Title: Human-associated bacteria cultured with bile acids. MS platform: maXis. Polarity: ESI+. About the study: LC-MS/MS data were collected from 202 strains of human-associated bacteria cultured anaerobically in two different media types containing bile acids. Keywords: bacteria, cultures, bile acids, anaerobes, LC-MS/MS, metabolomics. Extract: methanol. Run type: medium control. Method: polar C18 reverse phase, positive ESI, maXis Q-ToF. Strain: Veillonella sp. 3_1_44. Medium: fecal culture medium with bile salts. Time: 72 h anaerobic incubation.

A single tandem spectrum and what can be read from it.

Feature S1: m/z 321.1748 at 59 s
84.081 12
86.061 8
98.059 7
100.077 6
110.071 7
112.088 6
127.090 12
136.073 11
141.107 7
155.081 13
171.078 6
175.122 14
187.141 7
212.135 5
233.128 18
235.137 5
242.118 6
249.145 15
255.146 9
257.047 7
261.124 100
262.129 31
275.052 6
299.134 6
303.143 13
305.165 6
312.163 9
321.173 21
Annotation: Tentative composition C15H22N5O3+. The selected precursor is its M+1 isotope peak.
